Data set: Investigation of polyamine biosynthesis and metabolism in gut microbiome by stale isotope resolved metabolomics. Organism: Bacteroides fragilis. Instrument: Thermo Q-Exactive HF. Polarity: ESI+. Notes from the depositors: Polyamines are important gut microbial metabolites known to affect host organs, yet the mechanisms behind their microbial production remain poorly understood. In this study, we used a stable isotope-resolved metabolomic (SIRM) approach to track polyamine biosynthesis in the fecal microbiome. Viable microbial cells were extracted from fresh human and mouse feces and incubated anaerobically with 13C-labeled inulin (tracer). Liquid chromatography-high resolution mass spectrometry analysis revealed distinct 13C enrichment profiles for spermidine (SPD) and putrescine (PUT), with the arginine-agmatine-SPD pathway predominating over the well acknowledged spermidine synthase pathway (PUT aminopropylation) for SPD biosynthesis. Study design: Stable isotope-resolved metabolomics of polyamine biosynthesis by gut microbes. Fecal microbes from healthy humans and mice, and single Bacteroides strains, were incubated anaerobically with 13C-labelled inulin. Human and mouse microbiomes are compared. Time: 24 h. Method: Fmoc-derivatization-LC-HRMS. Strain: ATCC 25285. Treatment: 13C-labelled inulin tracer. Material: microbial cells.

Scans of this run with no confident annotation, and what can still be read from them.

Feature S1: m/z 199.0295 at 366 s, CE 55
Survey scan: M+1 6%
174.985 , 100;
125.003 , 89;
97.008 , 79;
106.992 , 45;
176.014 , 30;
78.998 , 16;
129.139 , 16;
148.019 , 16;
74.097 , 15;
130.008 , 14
No formula scored well. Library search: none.

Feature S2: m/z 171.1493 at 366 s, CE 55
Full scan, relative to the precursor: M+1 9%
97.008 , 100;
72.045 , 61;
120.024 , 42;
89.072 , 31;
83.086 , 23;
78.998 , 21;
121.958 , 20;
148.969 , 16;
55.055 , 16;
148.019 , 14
Ion C9H19N2O+, likely [M+H]+ of C9H18N2O; structure open. Some main peaks are unassigned, so the spectrum may be mixed.

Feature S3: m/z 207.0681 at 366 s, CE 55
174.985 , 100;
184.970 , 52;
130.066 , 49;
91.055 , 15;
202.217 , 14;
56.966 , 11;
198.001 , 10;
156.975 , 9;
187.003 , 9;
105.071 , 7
By mass alone: 130.066 C9H8N+, 105.071 C8H9+, 91.055 C7H7+. No formula scored well. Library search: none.

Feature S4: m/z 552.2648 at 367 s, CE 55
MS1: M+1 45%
179.086 , 100 C14H11+;
178.078 , 41 C14H10+•;
127.087 , 17;
70.066 , 16;
153.103 , 9;
72.081 , 9;
84.081 , 6;
180.089 , 6;
183.113 , 6;
98.061 , 5
Ion formula probably C24H42NO13+. The call may need more than this one scan.

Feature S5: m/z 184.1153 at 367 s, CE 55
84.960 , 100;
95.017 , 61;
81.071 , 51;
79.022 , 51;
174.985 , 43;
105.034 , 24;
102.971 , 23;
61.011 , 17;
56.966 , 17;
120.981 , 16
By mass alone: 81.071 C6H9+. No formula scored well. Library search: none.

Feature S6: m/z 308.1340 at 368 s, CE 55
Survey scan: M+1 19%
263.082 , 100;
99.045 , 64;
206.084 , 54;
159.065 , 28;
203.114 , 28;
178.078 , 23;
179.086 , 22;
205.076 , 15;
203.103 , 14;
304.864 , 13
By mass alone: 99.045 C5H7O2+. No formula scored well. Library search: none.

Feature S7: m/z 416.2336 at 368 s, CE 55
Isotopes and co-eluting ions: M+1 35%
179.086 , 100 C14H11+;
178.078 , 49 C14H10+•;
180.089 , 11;
109.077 , 9 C6H9N2+;
81.071 , 8 C6H9+;
70.066 , 7 C4H8N+;
99.045 , 6 C5H7O2+;
84.081 , 6 C5H10N+;
86.097 , 5 C5H12N+;
130.065 , 4 C9H8N+
Ion formula probably C26H30N3O2+.

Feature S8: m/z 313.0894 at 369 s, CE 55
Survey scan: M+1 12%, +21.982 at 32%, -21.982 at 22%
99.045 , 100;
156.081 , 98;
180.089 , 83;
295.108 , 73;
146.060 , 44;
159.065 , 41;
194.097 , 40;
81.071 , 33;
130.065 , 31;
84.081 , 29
By mass alone: 146.060 C9H8NO+, 130.065 C9H8N+, 99.045 C5H7O2+, 84.081 C5H10N+, 81.071 C6H9+. No formula scored well. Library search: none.

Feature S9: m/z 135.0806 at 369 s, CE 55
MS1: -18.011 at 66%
91.055 , 100 C7H7+ loss of C2H4O;
107.086 , 91 C8H11+ loss of CO;
84.928 , 75;
118.066 , 68;
79.055 , 41 C6H7+ loss of C3H4O;
105.070 , 40 C8H9+ loss of CH2O;
125.954 , 38;
95.050 , 29 C6H7O+ loss of C3H4;
97.008 , 29;
102.938 , 21
Ion C9H11O+, likely [M+H]+ of C9H10O; structure open.
Possible structures for C9H10O [M+H]+ (probability): 2,4-Dimethylbenzaldehyde, Cc1ccc(C=O)c(C)c1 (22%); 3,4-Dimethylbenzaldehyde, Cc1ccc(C=O)cc1C (10%); 4-Ethylbenzaldehyde, CCc1ccc(C=O)cc1 (9%); other (59%)

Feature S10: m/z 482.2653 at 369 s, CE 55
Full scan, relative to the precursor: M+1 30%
179.086 , 100 C14H11+;
178.078 , 38 C14H10+•;
84.081 , 31 C5H10N+;
180.089 , 8;
86.097 , 6 C5H12N+
Ion formula probably C27H36N3O5+.

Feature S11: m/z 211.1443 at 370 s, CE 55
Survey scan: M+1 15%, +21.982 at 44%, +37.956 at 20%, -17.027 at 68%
70.066 , 100 C4H8N+;
165.070 , 99;
98.061 , 53 C5H8NO+;
86.097 , 47 C5H12N+;
183.081 , 37;
193.065 , 27;
193.076 , 22;
155.086 , 21;
211.145 , 21 C11H19N2O2+ (precursor);
138.128 , 19 C9H16N+ loss of C2H3NO2
Tentatively Cyclo(proline-leucine), CC(C)CC1NC(=O)C2CCCN2C1=O or a related isomer (C11H18N2O2, [M+H]+). Likely class: Carboxylic acids and derivatives.
Possible structures for C11H18N2O2 [M+H]+ (probability): Cyclo(proline-leucine), CC(C)CC1NC(=O)C2CCCN2C1=O (58%); other (42%)

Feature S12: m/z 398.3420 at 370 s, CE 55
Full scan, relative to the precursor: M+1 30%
398.342 , 100 C27H44NO+ (precursor);
98.097 , 28 C6H12N+;
81.071 , 1 C6H9+;
126.128 , 1 C8H16N+;
382.311 , 1 C26H40NO+ loss of CH4;
157.101 , 1;
304.872 , 1;
145.101 , 1
Tentatively Solanidine, CC1CCC2C(C)C3C(CC4C5CC=C6CC(O)CCC6(C)C5CCC43C)N2C1 or a related isomer (C27H43NO, [M+H]+). Likely class: Steroids and steroid derivatives.
Possible structures for C27H43NO [M+H]+ (probability): Solanidine, CC1CCC2C(C)C3C(CC4C5CC=C6CC(O)CCC6(C)C5CCC43C)N2C1 (48%); CC1CCC2C(C)C3(C)C4CCC5C(CC=C6CC(O)CCC65C)C4CC3N2C1 (7%); CC1CCC2C(C)C3CCC4C5CC=C6CC(O)CCC6(C)C5CCC34CN2C1 (6%); Veralinine, CC1CCC(C(C)C2(C)CCC3C2=CCC2C3CC=C3CC(O)CCC32C)NC1 (5%); CC1CCC2C(C)C3CCC4C(CC5C4CC=C4CC(O)CCC45C)C3CN2C1 (4%); other (30%)

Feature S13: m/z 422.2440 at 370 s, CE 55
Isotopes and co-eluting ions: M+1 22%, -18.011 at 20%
179.086 , 100 C14H11+;
129.102 , 45 C6H13N2O+;
178.078 , 36 C14H10+•;
72.082 , 18 C4H10N+;
226.156 , 14 C11H20N3O2+;
180.089 , 13;
304.864 , 10;
70.066 , 9 C4H8N+;
244.166 , 8 C11H22N3O3+;
200.176 , 8 C10H22N3O+
Ion formula probably C25H32N3O3+. This ion alone may not settle the call.

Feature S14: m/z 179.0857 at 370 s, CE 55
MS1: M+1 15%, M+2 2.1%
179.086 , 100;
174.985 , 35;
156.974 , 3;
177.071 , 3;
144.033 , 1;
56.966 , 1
Ion formula probably C14H11+. Possibly formed in the source.

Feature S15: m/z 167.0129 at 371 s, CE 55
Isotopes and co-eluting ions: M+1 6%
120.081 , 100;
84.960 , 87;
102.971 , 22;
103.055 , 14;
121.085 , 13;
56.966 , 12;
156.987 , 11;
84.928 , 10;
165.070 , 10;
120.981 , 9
No formula scored well. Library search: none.

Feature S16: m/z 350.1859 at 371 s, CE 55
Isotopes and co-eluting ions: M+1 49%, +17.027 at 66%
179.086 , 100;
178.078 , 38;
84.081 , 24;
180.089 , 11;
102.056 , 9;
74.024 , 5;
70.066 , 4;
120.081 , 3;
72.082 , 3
By mass alone: 102.056 C4H8NO2+, 84.081 C5H10N+, 74.024 C2H4NO2+. No formula scored well. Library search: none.

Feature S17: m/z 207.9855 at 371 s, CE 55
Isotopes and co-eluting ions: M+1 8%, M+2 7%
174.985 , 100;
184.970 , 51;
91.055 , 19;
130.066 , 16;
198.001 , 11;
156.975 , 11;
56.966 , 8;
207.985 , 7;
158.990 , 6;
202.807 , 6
Likely inorganic or metal-containing ion.

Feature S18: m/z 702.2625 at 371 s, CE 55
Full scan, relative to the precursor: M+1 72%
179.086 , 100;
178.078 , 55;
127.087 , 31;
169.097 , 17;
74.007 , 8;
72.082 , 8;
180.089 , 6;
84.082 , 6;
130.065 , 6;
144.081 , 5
By mass alone: 130.065 C9H8N+, 127.087 C6H11N2O+, 84.082 C5H10N+, 72.082 C4H10N+. Tentative formulas, best first: C34H37FN9O5S+ (score 0.33, explains 97%). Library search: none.

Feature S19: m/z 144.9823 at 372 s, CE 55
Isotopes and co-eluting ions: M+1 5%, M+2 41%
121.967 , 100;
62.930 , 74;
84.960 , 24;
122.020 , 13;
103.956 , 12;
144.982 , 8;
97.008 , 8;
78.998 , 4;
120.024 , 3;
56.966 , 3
Likely inorganic or metal-containing ion.

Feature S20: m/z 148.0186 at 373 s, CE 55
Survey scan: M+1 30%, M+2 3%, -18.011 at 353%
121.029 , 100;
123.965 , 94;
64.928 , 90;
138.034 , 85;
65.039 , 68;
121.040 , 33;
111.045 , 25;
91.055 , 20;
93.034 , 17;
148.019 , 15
By mass alone: 65.039 C5H5+. No formula scored well. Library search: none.

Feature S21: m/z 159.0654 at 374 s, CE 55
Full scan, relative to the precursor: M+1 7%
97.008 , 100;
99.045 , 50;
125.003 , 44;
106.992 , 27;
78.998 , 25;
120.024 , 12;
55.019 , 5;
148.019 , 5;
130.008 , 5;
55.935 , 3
Ion formula probably C7H11O4+. Some main peaks are unassigned, so the spectrum may be mixed.

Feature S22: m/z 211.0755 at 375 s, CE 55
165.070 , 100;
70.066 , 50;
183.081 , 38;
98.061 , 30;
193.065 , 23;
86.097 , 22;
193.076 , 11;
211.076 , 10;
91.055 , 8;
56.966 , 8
Mass differences fit CO to 183.081, CH2O2 to 165.070. By mass alone: 91.055 C7H7+, 86.097 C5H12N+, 70.066 C4H8N+. No formula scored well. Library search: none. The spectrum may be mixed.

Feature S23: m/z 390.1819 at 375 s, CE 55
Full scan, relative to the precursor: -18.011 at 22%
179.086 , 100 C14H11+;
178.078 , 52 C14H10+•;
168.113 , 9 C8H14N3O+;
180.089 , 8;
149.024 , 6 C8H5O3+;
86.097 , 6 C5H12N+;
152.071 , 5 C8H10NO2+;
83.061 , 4;
134.061 , 3;
140.118 , 3
Ion formula probably C23H24N3O3+.

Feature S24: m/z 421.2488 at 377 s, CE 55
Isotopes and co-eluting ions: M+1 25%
179.086 , 100 C14H11+;
178.078 , 34 C14H10+•;
102.055 , 32 C4H8NO2+;
84.081 , 21 C5H10N+;
74.024 , 12 C2H4NO2+;
180.089 , 12;
70.066 , 7 C4H8N+;
151.123 , 6 C9H15N2+;
129.103 , 5 C6H13N2O+;
130.065 , 4 C9H8N+
Ion formula probably C26H33N2O3+.

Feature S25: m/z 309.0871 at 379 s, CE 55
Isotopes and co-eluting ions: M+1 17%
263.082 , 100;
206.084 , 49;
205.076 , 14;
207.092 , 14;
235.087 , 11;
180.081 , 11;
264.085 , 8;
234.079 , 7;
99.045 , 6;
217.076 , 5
Ion formula C17H13N2O4+; adduct and structure open.

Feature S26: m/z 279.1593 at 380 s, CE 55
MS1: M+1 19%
149.024 , 100 C8H5O3+;
84.960 , 28;
204.121 , 20;
121.029 , 10 C7H5O2+;
57.071 , 8 C4H9+;
179.086 , 7 C14H11+;
91.055 , 6 C7H7+;
120.081 , 5;
236.131 , 5;
235.123 , 5
Tentatively Dibutyl phthalate, CCCCOC(=O)c1ccccc1C(=O)OCCCC or a related isomer (C16H22O4, [M+H]+). Likely class: Benzene and substituted derivatives.
Possible structures for C16H22O4 [M+H]+ (probability): Octyl hydrogen phthalate, CCCCCCCCOC(=O)c1ccccc1C(=O)O (30%); Dibutyl phthalate, CCCCOC(=O)c1ccccc1C(=O)OCCCC (8%); 2-(2-methylheptoxycarbonyl)benzoic acid, CCCCCC(C)COC(=O)c1ccccc1C(=O)O (7%); Diisobutyl phthalate, CC(C)COC(=O)c1ccccc1C(=O)OCC(C)C (6%); other (49%)

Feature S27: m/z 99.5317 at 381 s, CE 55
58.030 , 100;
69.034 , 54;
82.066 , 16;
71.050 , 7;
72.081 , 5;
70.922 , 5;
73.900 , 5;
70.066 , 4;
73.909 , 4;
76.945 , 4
No formula scored well. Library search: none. The spectrum may be mixed.

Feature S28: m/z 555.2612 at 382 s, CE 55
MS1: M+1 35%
179.086 , 100 C14H11+;
178.078 , 51 C14H10+•;
84.081 , 28 C5H10N+;
159.092 , 11 C10H11N2+;
180.089 , 10;
132.081 , 9 C9H10N+;
170.060 , 8 C11H8NO+;
188.071 , 7 C11H10NO2+;
130.065 , 6 C9H8N+;
146.060 , 5 C9H8NO+
Ion formula probably C32H35N4O5+. Likely class: Fluorenes.

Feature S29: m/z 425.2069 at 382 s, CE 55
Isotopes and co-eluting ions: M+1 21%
179.086 , 100 C14H11+;
178.078 , 51 C14H10+•;
140.107 , 17 C8H14NO+;
84.081 , 14 C5H10N+;
180.089 , 8
Tentatively CC(=O)N(C)CCCCC(NC(=O)OCC1c2ccccc2-c2ccccc21)C(=O)O or a related isomer (C24H28N2O5, [M+H]+).

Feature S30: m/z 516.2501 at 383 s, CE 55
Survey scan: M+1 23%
179.086 , 100 C14H11+;
178.078 , 47 C14H10+•;
84.081 , 33 C5H10N+;
120.081 , 13 C8H10N+;
180.089 , 7;
70.066 , 4 C4H8N+
Tentatively CNCCCC(NC(=O)C(Cc1ccccc1)NC(=O)OCC1c2ccccc2-c2ccccc21)C(=O)O or a related isomer (C30H33N3O5, [M+H]+).

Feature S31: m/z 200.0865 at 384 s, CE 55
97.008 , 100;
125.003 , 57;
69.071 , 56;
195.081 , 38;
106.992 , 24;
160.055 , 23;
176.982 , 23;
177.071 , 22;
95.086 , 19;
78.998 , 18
By mass alone: 95.086 C7H11+, 69.071 C5H9+. No formula scored well. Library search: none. The spectrum may be mixed.

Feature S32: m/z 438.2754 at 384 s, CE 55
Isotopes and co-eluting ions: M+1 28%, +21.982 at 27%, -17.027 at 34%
179.086 , 100 C14H11+;
178.078 , 48 C14H10+•;
86.097 , 27 C5H12N+;
180.089 , 7;
84.081 , 6 C5H10N+;
70.066 , 5 C4H8N+
Ion formula probably C26H36N3O3+. Likely class: Fluorenes.

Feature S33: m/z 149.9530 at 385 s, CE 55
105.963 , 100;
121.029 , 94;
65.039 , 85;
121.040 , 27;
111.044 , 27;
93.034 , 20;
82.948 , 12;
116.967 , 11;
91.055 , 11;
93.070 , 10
Mass differences fit CO2 to 105.963. No formula scored well. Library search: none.

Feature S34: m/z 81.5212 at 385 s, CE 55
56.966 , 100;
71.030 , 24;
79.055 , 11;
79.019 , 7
No formula scored well. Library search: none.
